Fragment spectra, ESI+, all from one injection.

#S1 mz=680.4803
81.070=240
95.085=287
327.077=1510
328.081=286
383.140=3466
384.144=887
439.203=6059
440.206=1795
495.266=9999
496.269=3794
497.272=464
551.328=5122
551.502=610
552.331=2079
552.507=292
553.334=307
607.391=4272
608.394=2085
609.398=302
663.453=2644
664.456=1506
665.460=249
Likely Tris(2,4-di-tert-butylphenyl)phosphate, CC(C)(C)c1ccc(OP(=O)(Oc2ccc(C(C)(C)C)cc2C(C)(C)C)Oc2ccc(C(C)(C)C)cc2C(C)(C)C)c(C(C)(C)C)c1 (C42H63O4P, [M+NH4]+). Likely class: Organic phosphoric acids and derivatives. (p = 0.85). tR 6.0 min.
Assigned peaks: 327.077 = C18H16O4P+; 383.140 = C22H24O4P+; 439.203 = C26H32O4P+; 495.266 = C30H40O4P+ loss of C12H27N; 551.328 = C34H48O4P+ loss of C8H19N; 607.391 = C38H56O4P+ loss of C4H11N; 663.453 = C42H64O4P+ loss of NH3
Candidates for C42H63O4P [M+NH4]+, with the chance of each: Tris(2,4-di-tert-butylphenyl)phosphate, CC(C)(C)c1ccc(OP(=O)(Oc2ccc(C(C)(C)C)cc2C(C)(C)C)Oc2ccc(C(C)(C)C)cc2C(C)(C)C)c(C(C)(C)C)c1 85%; other 15%

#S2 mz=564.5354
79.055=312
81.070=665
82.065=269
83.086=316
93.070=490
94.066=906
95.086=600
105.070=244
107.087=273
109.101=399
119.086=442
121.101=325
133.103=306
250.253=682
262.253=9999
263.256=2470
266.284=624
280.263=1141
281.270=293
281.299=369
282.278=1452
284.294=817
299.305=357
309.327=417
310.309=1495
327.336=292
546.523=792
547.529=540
Tentatively the lipid Cer 36:2;O2 (C36H69NO3, [M+H]+). A better scan would help confirm this. (p = 0.51). tR 6.0 min.
Assigned peaks: 81.070 = C6H9+; 93.070 = C7H9+; 94.066 = C6H8N+; 95.086 = C7H11+; 119.086 = C9H11+; 250.253 = C17H32N+; 262.253 = C18H32N+; 266.284 = C18H36N+; 280.263 = C18H34NO+; 282.278 = C18H36NO+; 284.294 = C18H38NO+; 310.309 = C20H40NO+; 546.523 = C36H68NO2+ loss of H2O

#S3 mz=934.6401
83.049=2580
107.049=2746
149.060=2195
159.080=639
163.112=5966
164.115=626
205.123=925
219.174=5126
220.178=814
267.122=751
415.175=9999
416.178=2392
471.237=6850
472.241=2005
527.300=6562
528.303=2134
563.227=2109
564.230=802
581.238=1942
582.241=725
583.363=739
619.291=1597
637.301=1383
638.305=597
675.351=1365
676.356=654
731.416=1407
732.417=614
Likely CC(C)(C)c1cc(CCC(=O)OCC(CO)(COC(=O)CCc2cc(C(C)(C)C)c(O)c(C(C)(C)C)c2)COC(=O)CCc2cc(C(C)(C)C)c(O)c(C(C)(C)C)c2)cc(C(C)(C)C)c1O (C56H84O10, [M+NH4]+). (p = 0.75). tR 6.0 min.
Assigned peaks: 83.049 = C5H7O+; 107.049 = C7H7O+ hydroxybenzyl; 149.060 = C9H9O2+; 159.080 = C11H11O+; 163.112 = C11H15O+; 205.123 = C13H17O2+; 219.174 = C15H23O+ (*Cc1cc(C(C)(C)C)c(O)c(C(C)(C)C)c1); 267.122 = C14H19O5+; 415.175 = C23H27O7+; 471.237 = C27H35O7+; 527.300 = C31H43O7+; 581.238 = C32H37O10+; 583.363 = C35H51O7+; 637.301 = C36H45O10+
Candidates for C56H84O10 [M+NH4]+, with the chance of each: CC(C)(C)c1cc(CCC(=O)OCC(CO)(COC(=O)CCc2cc(C(C)(C)C)c(O)c(C(C)(C)C)c2)COC(=O)CCc2cc(C(C)(C)C)c(O)c(C(C)(C)C)c2)cc(C(C)(C)C)c1O 75%; other 25%

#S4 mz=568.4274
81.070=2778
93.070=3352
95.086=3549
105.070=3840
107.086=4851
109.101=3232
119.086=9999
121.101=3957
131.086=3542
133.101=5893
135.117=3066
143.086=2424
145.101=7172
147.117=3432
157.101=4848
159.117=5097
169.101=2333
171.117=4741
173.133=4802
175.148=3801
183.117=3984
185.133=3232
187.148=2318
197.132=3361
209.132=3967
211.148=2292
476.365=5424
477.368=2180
Fragments with one fitting formula: 173.133 C13H17+, 171.117 C13H15+, 169.101 C13H13+, 159.117 C12H15+, 157.101 C12H13+, 147.117 C11H15+, 145.101 C11H13+, 143.086 C11H11+, 135.117 C10H15+, 133.101 C10H13+, 131.086 C10H11+, 121.101 C9H13+, 119.086 C9H11+, 109.101 C8H13+, 107.086 C8H11+, 105.070 C8H9+, 95.086 C7H11+, 93.070 C7H9+, 81.070 C6H9+. Formula candidates: C36H59NO2P+ (score 0.08, explains 100%). tR 6.0 min.

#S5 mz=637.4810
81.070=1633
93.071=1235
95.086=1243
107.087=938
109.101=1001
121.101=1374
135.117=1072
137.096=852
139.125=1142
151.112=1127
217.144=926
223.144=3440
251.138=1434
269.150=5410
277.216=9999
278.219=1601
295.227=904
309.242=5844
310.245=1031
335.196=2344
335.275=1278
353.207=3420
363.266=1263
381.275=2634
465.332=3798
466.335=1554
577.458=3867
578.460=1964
Fragments with one fitting formula: 135.117 C10H15+, 121.101 C9H13+, 109.101 C8H13+, 95.086 C7H11+, 93.071 C7H9+, 81.070 C6H9+. Formula candidates: C36H65N2O7+ (score 0.08, explains 88%). tR 6.0 min.

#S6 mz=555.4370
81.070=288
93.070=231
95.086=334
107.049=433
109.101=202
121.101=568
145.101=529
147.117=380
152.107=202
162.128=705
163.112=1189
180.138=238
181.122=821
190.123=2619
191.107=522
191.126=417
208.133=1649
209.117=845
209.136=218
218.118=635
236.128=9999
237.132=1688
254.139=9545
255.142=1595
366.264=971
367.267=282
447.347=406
Ion formula probably C31H59N2O6+. (p = 0.57). tR 5.9 min.
Assigned peaks: 107.049 = C7H7O+; 121.101 = C9H13+; 145.101 = C11H13+; 162.128 = C11H16N+; 163.112 = C11H15O+; 181.122 = C11H17O2+; 190.123 = C12H16NO+; 191.107 = C12H15O2+; 208.133 = C12H18NO2+; 209.117 = C12H17O3+; 218.118 = C13H16NO2+; 236.128 = C13H18NO3+; 254.139 = C13H20NO4+; 366.264 = C21H36NO4+ loss of C10H23NO2; 447.347 = C28H47O4+ loss of C3H12N2O2

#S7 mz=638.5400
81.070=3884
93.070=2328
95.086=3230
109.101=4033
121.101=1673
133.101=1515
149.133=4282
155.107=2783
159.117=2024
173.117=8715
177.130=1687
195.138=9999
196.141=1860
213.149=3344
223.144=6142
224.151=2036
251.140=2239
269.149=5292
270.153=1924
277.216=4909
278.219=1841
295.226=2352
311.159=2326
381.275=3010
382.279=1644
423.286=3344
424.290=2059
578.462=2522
Fragments with one fitting formula: 159.117 C12H15+, 149.133 C11H17+, 133.101 C10H13+, 121.101 C9H13+, 109.101 C8H13+, 95.086 C7H11+, 93.070 C7H9+, 81.070 C6H9+. tR 6.1 min.

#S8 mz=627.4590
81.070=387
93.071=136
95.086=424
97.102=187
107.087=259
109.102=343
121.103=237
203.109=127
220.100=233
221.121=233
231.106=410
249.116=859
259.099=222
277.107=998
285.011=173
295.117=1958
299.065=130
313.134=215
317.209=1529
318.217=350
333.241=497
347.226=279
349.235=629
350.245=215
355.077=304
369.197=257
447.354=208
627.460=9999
C37H64NaO6+; most likely C37H64O6 as [M+Na]+. No structure assigned. (p = 0.77). tR 6.0 min.
Assigned peaks: 81.070 = C6H9+; 93.071 = C7H9+; 95.086 = C7H11+; 97.102 = C7H13+; 277.107 = C15H17O5+; 317.209 = C18H30NaO3+; 349.235 = C19H34NaO4+; 627.460 = C37H64NaO6+ (precursor)

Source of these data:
Sample origin: Zea mays
Acquired on: Q-Exactive
Preparation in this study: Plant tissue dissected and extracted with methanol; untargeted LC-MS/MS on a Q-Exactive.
Treatment: untreated control
Material: corn plant tissue
Extract: methanol
Study: Corn-Bacillus Interaction V
Repository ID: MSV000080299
